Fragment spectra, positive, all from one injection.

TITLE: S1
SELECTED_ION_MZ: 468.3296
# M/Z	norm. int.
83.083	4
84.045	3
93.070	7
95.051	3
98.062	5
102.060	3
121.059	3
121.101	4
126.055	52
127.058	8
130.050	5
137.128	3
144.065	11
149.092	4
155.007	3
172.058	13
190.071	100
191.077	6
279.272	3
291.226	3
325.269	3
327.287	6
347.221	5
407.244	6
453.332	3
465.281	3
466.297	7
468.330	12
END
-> Small ions: 144.065 C6H10NO3+, 126.055 C6H8NO2+, 93.070 C7H9+. No formula scored well. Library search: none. Elutes at 257 s.

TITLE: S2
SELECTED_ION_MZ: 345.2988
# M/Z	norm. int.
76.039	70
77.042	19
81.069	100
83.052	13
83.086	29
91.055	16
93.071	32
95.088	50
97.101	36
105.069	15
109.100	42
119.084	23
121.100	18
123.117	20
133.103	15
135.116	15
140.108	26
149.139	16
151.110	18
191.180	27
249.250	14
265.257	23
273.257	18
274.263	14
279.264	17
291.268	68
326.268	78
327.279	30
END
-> Best ion formula, uncertain: C20H41O4+. Elutes at 281 s.

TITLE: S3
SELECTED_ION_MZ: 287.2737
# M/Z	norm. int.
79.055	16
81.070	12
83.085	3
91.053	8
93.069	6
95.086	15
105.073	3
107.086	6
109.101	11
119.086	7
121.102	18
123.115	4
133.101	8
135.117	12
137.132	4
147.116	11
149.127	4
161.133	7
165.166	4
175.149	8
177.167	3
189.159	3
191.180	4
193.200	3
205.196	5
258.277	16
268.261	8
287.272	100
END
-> Ion formula C21H35+; adduct and structure open. Another ion of the same compound would help confirm this. Elutes at 303 s.
Peak assignments: m/z 79.055 C6H7+; m/z 81.070 C6H9+; m/z 83.085 C6H11+; m/z 93.069 C7H9+ loss of C14H26; m/z 95.086 C7H11+ loss of C14H24; m/z 107.086 C8H11+ loss of C13H24; m/z 109.101 C8H13+ loss of C13H22; m/z 119.086 C9H11+ loss of C12H24; m/z 133.101 C10H13+ loss of C11H22; m/z 135.117 C10H15+ loss of C11H20; m/z 137.132 C10H17+ loss of C11H18; m/z 147.116 C11H15+ loss of C10H20; m/z 161.133 C12H17+ loss of C9H18; m/z 175.149 C13H19+ loss of C8H16; m/z 191.180 C14H23+ loss of C7H12; m/z 205.196 C15H25+ loss of C6H10; m/z 287.272 C21H35+ precursor

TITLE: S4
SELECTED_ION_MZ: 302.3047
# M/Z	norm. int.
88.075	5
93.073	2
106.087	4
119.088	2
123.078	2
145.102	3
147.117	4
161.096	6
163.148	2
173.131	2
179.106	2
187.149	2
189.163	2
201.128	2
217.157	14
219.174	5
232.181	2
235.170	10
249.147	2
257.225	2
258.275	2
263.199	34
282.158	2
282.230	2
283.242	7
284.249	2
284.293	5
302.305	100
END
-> Best ion formula, uncertain: C18H40NO2+. Elutes at 262 s.

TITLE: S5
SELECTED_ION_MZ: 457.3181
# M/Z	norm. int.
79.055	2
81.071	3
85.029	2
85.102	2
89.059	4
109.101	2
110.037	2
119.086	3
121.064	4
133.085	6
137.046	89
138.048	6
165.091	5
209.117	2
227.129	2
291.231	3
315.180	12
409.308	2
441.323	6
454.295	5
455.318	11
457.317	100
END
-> Small ions: 165.091 C10H13O2+, 137.046 C5H5N4O+. No formula scored well. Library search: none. Elutes at 277 s.

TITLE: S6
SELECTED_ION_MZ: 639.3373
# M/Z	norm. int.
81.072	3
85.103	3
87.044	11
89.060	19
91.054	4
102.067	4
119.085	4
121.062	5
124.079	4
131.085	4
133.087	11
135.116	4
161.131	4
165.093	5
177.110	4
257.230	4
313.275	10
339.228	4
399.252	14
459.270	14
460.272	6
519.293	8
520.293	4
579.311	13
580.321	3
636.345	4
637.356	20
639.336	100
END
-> Small ions: 135.116 C10H15+, 131.085 C10H11+, 119.085 C9H11+, 91.054 C7H7+, 87.044 C4H7O2+. No formula scored well. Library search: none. Elutes at 255 s.

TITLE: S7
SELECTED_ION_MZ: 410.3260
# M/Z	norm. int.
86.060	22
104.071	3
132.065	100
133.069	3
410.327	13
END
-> Best ion formula, uncertain: C24H44NO4+. Elutes at 271 s.
Peak assignments: m/z 86.060 C4H8NO+; m/z 132.065 C5H10NO3+; m/z 410.327 C24H44NO4+ precursor

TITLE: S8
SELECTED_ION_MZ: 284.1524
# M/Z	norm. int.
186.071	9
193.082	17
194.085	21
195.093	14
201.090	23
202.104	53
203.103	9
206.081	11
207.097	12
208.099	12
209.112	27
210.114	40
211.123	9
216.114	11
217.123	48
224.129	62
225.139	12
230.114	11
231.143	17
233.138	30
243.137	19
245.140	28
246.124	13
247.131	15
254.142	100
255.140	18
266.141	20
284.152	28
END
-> Neutral losses: H2O to 266.141, CH2O to 254.142. No formula scored well. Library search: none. Elutes at 321 s.

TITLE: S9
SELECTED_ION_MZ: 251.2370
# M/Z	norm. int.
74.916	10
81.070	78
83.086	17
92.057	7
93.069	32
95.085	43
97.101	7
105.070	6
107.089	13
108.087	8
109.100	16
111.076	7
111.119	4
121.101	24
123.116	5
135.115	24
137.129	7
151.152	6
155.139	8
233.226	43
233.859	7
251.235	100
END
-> Neutral losses: H2O to 233.226. Ranked ion formulas (unconfirmed): C17H31O+ 0.91. Under C17H31O+: main product ions: 233.226 C17H29+, 123.116 C9H15+, 121.101 C9H13+, 105.070 C8H9+, 97.101 C7H13+, 95.085 C7H11+, 93.069 C7H9+, 83.086 C6H11+, 81.070 C6H9+. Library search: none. Elutes at 252 s.

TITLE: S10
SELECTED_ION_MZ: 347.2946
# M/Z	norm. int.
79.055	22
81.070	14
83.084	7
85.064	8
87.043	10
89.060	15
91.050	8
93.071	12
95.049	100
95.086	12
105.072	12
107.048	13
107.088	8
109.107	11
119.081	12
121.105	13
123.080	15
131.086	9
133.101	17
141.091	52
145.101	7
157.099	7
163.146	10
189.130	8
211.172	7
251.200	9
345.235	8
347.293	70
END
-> Best ion formula, uncertain: C23H39O2+. Elutes at 346 s.
Peak assignments: m/z 79.055 C6H7+; m/z 81.070 C6H9+; m/z 85.064 C5H9O+; m/z 95.049 C6H7O+; m/z 95.086 C7H11+; m/z 107.048 C7H7O+; m/z 123.080 C8H11O+; m/z 131.086 C10H11+; m/z 133.101 C10H13+; m/z 141.091 C8H13O2+; m/z 145.101 C11H13+; m/z 251.200 C16H27O2+ loss of C7H12
Possible structures for C23H38O2 [M+H]+ (probability): Rosterolone, CCCC1(O)CCC2C3CCC4CC(=O)CC(C)C4(C)C3CCC21C: 0.10; something else: 0.90

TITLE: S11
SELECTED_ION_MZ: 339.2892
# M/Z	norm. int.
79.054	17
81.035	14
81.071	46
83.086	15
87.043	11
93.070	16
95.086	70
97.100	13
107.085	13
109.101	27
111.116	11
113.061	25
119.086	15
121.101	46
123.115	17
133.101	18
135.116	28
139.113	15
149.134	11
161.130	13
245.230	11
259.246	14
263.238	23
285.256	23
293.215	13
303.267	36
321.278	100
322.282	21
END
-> Ion C21H39O3+, likely [M+H]+ of C21H38O3; structure open. Elutes at 311 s.
Peak assignments: m/z 79.054 C6H7+; m/z 81.071 C6H9+; m/z 83.086 C6H11+; m/z 93.070 C7H9+; m/z 95.086 C7H11+; m/z 97.100 C7H13+; m/z 107.085 C8H11+; m/z 109.101 C8H13+; m/z 111.116 C8H15+; m/z 113.061 C6H9O2+; m/z 121.101 C9H13+; m/z 133.101 C10H13+; m/z 135.116 C10H15+; m/z 139.113 C9H15O+; m/z 263.238 C18H31O+ loss of C3H8O2; m/z 303.267 C21H35O+ loss of 2 H2O; m/z 321.278 C21H37O2+ loss of H2O
Possible structures for C21H38O3 [M+H]+ (probability): 1,2-dihydroxyhenicosa-12,15-dien-4-one, CCCCCC=CCC=CCCCCCCCC(=O)CC(O)CO: 0.21; something else: 0.79

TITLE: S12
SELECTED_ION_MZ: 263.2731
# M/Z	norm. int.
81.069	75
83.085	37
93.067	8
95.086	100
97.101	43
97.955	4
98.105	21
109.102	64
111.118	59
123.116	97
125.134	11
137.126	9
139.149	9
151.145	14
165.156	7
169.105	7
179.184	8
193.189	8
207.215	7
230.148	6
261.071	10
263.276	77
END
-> Small ions: 97.101 C7H13+, 83.085 C6H11+, 81.069 C6H9+. No formula scored well. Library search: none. Elutes at 325 s.

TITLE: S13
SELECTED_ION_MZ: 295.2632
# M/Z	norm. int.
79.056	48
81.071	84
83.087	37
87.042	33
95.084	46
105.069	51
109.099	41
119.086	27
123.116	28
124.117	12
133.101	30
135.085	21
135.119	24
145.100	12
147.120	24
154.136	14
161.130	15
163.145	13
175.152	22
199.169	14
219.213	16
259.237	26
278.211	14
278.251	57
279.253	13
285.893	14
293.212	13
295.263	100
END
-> Ion formula C19H35O2+; adduct and structure open. Much of the strong signal is not assigned to this ion. Elutes at 275 s.

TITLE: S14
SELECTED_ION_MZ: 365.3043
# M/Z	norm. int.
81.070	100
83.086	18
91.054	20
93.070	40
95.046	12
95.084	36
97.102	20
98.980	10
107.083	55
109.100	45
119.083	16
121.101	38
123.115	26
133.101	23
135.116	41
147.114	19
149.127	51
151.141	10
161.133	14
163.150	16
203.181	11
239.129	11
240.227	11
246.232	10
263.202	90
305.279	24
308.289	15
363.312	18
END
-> Ion formula C23H41O3+; adduct and structure open. Elutes at 330 s.

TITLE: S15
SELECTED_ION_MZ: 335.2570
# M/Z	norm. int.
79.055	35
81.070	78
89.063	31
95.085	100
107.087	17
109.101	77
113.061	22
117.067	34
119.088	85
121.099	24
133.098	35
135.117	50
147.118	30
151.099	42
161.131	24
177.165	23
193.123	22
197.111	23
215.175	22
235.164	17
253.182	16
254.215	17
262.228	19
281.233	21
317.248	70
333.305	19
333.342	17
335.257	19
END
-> Ion formula C21H35O3+; adduct and structure open. Elutes at 320 s.

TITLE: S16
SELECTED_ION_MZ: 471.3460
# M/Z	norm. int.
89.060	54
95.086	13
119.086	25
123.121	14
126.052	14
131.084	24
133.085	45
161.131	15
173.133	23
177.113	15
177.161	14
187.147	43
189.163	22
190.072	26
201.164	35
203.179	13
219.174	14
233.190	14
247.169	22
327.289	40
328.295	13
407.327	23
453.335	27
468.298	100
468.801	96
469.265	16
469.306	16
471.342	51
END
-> Neutral losses: H2O to 453.335. Small ions: 173.133 C13H17+, 119.086 C9H11+. No formula scored well. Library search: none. Elutes at 260 s.

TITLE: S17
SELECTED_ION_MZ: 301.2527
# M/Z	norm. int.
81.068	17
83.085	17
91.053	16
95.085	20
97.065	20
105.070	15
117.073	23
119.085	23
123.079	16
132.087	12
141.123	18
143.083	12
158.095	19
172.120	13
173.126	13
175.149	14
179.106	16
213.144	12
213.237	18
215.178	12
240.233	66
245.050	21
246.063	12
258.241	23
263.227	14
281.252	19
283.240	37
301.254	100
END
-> Best ion formula, uncertain: C21H33O+. Much of the strong signal is not assigned to this ion. Elutes at 255 s.

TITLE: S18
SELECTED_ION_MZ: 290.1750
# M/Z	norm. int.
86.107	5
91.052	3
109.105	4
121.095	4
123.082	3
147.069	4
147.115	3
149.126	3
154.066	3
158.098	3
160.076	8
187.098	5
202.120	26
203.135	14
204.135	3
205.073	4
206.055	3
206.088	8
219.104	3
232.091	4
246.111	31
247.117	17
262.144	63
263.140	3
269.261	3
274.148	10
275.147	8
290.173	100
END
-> Ion formula C17H24NO3+; adduct and structure open. Elutes at 263 s.

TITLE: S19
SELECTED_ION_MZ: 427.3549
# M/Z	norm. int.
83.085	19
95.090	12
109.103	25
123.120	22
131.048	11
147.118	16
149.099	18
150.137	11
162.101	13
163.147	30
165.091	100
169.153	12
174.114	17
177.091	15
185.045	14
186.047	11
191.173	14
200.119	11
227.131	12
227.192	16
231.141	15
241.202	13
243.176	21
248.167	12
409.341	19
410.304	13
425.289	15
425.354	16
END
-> Best ion formula, uncertain: C29H47O2+. A better scan would help confirm this. Elutes at 354 s.

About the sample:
Sample origin: Homo sapiens
Mass spectrometer: maXis
Extract: 90% ethanol
Material: feces (swab extract)
Title: AMG 500 09202016
